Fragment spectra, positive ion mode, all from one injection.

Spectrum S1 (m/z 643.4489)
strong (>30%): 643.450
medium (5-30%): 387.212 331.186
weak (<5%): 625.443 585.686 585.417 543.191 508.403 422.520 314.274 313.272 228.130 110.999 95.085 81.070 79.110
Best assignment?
Ion formula probably C37H64NaO7+. Confidence 0.67. Elutes at 6.0 min.
Fragment ions: 81.070: C6H9+; 95.085: C7H11+; 313.272: C19H37O3+; 331.186: C18H28NaO4+; 387.212: C21H32NaO5+; 625.443: C37H62NaO6+ (loss of H2O); 643.450: precursor

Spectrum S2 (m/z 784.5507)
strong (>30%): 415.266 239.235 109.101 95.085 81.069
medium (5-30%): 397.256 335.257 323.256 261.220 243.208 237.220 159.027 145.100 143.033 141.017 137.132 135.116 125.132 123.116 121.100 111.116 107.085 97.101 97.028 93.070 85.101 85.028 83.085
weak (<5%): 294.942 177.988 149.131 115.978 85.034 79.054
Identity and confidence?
Small ions: 145.100 C11H13+, 141.017 C6H5O4+, 137.132 C10H17+, 135.116 C10H15+, 125.132 C9H17+, 123.116 C9H15+, 121.100 C9H13+, 111.116 C8H15+, 109.101 C8H13+, 107.085 C8H11+, 97.101 C7H13+, 97.028 C5H5O2+, 95.085 C7H11+, 93.070 C7H9+, 85.101 C6H13+, 85.028 C4H5O2+, 83.085 C6H11+, 81.069 C6H9+. Elutes at 6.1 min.

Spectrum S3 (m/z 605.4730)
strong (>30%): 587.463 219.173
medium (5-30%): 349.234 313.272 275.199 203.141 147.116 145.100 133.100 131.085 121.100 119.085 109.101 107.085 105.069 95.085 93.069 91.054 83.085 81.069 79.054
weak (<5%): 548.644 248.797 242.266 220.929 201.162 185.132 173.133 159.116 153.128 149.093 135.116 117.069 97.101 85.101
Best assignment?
Ion formula probably C37H65O6+. Elutes at 6.2 min.
Fragment ions: 79.054: C6H7+; 81.069: C6H9+; 83.085: C6H11+; 91.054: C7H7+; 93.069: C7H9+; 95.085: C7H11+; 105.069: C8H9+; 107.085: C8H11+; 109.101: C8H13+; 119.085: C9H11+; 121.100: C9H13+; 131.085: C10H11+; 133.100: C10H13+; 135.116: C10H15+; 145.100: C11H13+; 147.116: C11H15+; 203.141: C14H19O+; 219.173: C15H23O+; 275.199: C18H27O2+; 313.272: C19H37O3+; 349.234: C21H33O4+; 587.463: C37H63O5+ (loss of H2O)

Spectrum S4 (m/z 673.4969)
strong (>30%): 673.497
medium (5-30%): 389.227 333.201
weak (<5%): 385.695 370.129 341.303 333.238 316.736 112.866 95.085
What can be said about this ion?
Ion formula probably C39H70NaO7+. Confidence 0.67. Elutes at 6.2 min.
Fragment ions: 95.085: C7H11+; 333.201: C18H30NaO4+; 333.238: C19H34NaO3+; 341.303: C21H41O3+; 389.227: C21H34NaO5+; 673.497: precursor

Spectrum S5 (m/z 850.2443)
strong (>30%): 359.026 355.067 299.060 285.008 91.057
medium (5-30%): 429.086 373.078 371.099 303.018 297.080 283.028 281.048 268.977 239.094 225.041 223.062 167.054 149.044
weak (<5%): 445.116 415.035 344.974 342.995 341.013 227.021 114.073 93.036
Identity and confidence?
Reads as siloxane background ion. Confidence 0.95. Elutes at 6.2 min.

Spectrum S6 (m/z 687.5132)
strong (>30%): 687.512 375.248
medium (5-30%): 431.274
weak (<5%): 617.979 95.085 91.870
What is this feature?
Ranked ion formulas (unconfirmed): C40H72NaO7+, score 0.29. Small ions: 95.085 C7H11+. Elutes at 6.2 min.

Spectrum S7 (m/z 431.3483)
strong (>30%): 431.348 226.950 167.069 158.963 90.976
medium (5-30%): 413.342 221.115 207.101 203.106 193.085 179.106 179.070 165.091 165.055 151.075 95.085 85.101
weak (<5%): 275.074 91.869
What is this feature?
Small ions: 95.085 C7H11+, 85.101 C6H13+. Elutes at 6.3 min.

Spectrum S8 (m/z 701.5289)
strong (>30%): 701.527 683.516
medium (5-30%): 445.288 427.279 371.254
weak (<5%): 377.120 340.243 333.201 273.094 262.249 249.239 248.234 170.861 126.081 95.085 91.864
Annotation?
Ion formula probably C41H74NaO7+. Elutes at 6.5 min.
Fragment ions: 95.085: C7H11+; 273.094: C12H17O7+; 333.201: C18H30NaO4+; 427.279: C25H40NaO4+; 445.288: C25H42NaO5+; 683.516: C41H72NaO6+ (loss of H2O); 701.527: precursor

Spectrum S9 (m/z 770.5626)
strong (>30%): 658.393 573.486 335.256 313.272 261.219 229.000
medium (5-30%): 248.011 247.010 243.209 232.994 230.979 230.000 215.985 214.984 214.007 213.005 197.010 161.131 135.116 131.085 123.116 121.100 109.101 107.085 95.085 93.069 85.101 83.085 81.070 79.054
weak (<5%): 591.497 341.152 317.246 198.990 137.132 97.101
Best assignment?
Small ions: 161.131 C12H17+, 135.116 C10H15+, 131.085 C10H11+, 123.116 C9H15+, 121.100 C9H13+, 109.101 C8H13+, 107.085 C8H11+, 95.085 C7H11+, 93.069 C7H9+, 85.101 C6H13+, 83.085 C6H11+, 81.070 C6H9+, 79.054 C6H7+. Elutes at 6.5 min.

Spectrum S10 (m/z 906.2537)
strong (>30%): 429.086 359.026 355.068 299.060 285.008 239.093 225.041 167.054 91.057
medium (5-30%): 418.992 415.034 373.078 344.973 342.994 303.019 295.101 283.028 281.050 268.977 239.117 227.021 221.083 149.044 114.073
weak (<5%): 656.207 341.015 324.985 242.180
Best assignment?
Reads as siloxane background ion. Confidence 0.95. Elutes at 6.6 min.

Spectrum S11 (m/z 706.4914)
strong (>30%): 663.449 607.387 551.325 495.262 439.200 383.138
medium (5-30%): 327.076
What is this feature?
Ranked ion formulas (unconfirmed): C44H69NO4P+, score 0.10. Elutes at 6.6 min.

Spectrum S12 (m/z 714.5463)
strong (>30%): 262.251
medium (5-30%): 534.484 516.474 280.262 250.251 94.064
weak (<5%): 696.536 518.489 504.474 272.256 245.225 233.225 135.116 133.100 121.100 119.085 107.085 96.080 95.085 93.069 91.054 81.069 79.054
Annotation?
Tentatively the lipid HexCer 34:2;O3 (C40H75NO9, [M+H]+). Confidence 0.63. Elutes at 6.7 min.
Fragment ions: 94.064: C6H8N+; 121.100: C9H13+; 245.225: C18H29+; 250.251: C17H32N+; 262.251: C18H32N+; 272.256: C16H34NO2+; 280.262: C18H34NO+; 516.474: C34H62NO2+; 534.484: C34H64NO3+

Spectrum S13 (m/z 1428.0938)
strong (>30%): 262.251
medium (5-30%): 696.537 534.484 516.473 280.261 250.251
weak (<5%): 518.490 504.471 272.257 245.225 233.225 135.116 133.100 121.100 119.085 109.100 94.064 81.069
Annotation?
Tentatively the lipid HexCer 34:2;O3 (C40H75NO9, [2M+H]+). This ion alone may not settle the call. Confidence 0.72. Elutes at 6.7 min.
Fragment ions: 121.100: C9H13+; 245.225: C18H29+; 250.251: C17H32N+; 262.251: C18H32N+; 272.257: C16H34NO2+; 280.261: C18H34NO+; 516.473: C34H62NO2+

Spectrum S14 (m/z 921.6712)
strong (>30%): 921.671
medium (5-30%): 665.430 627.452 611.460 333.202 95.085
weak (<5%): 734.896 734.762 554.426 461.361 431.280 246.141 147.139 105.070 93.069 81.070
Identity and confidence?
Small ions: 105.070 C8H9+, 95.085 C7H11+, 93.069 C7H9+, 81.070 C6H9+. Elutes at 6.7 min.

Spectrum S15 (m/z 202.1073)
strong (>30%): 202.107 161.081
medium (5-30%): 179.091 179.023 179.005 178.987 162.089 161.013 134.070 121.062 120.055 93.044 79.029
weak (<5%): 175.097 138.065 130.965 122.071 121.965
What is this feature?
Ion formula probably C10H12N5+. Confidence 0.76. Elutes at 7.0 min.
Fragment ions: 79.029: C4H3N2+; 93.044: C5H5N2+; 120.055: C6H6N3+ (loss of C4H6N2); 134.070: C7H8N3+ (loss of C3H4N2); 161.081: C8H9N4+ (loss of C2H3N); 202.107: precursor

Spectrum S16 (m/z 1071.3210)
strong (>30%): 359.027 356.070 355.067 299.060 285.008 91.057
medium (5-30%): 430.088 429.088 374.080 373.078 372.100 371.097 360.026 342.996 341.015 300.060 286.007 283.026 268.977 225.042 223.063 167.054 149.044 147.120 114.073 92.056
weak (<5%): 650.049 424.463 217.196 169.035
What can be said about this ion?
Reads as siloxane background ion. Confidence 0.95. Elutes at 7.0 min.

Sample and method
Organism or sample type: Cucumis melo
Mass spectrometer: Q Exactive
Treatment: TasA
Material: seed radicle
Data set: Bacterized roots 3 (missing samples)
